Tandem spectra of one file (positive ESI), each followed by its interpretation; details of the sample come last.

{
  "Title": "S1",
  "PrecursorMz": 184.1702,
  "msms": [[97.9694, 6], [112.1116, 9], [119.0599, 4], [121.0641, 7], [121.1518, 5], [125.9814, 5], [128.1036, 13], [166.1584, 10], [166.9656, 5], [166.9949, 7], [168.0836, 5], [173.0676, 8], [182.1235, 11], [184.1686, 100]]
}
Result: Ion formula probably C11H22NO+. Elutes at 3.2 min.

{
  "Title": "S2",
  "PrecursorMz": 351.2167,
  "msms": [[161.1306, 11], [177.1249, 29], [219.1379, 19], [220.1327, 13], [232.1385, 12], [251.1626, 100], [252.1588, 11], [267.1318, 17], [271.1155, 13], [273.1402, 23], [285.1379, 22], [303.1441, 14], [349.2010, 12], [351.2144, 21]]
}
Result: Ion formula probably C20H31O5+. Elutes at 4.0 min.

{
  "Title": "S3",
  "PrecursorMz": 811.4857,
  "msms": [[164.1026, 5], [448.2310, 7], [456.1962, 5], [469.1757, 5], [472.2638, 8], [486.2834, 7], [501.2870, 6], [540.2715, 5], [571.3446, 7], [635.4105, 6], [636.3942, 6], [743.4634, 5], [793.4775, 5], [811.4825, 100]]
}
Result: Ion formula probably C38H76KO15+. Another ion of the same compound would help confirm this. Elutes at 5.7 min.

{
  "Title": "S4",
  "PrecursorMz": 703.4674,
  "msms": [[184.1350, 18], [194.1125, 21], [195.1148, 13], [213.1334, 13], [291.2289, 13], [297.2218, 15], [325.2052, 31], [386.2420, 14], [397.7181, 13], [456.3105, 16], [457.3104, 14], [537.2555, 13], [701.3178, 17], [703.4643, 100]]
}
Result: Tentatively veraguamide D, C#CCCCC1OC(=O)C(C(C)CC)N(C)C(=O)C2CCCN2C(=O)C(C(C)CC)OC(=O)C(C(C)C)N(C)C(=O)C(C(C)C)N=C(O)C1C or a related isomer (C38H62N4O8, [M+H]+). This scan alone may not settle the call. (p = 0.70). Elutes at 6.4 min.
Peak assignments: 184.1350 C10H18NO2+ | 194.1125 C6H16N3O4+ | 213.1334 C9H17N4O2+ | 297.2218 C21H29O+ | 386.2420 C22H32N3O3+ | 703.4643 precursor

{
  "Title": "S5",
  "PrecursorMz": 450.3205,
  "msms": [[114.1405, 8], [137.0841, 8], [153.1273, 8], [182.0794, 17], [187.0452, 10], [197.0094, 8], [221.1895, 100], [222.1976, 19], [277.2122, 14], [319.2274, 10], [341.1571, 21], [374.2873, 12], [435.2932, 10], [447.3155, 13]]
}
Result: Ion formula probably C26H44NO5+. (p = 0.69). Elutes at 7.5 min.
Peak assignments: 153.1273 C10H17O+ | 182.0794 C9H12NO3+ | 221.1895 C15H25O+ | 319.2274 C20H31O3+ | 374.2873 C20H40NO5+

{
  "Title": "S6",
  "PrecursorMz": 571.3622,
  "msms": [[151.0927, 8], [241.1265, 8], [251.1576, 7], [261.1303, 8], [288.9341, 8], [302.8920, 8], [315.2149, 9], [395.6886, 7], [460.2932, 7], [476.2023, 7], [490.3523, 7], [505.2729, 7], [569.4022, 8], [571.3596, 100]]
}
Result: Composition C32H52NaO7+; not identified further. This scan alone may not settle the call. Elutes at 9.2 min.

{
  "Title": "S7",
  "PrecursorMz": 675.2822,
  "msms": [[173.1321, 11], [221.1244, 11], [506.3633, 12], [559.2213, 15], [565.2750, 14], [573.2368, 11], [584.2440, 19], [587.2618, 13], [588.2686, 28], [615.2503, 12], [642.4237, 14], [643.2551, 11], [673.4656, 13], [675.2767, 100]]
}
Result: Ion formula probably C37H40N4NaO7+. Another ion of the same compound would help confirm this. (p = 0.69). Elutes at 9.6 min.
Peak assignments: 173.1321 C13H17+ | 643.2551 C36H36N4NaO6+ | 675.2767 precursor

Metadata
Source: Cyanobacteria
MS platform: maXis
Preparation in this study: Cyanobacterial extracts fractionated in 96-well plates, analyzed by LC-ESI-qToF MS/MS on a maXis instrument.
Sample metadata: method: LC-ESI-qToF MS/MS, maXis
Study: Cyanobacteria
Repository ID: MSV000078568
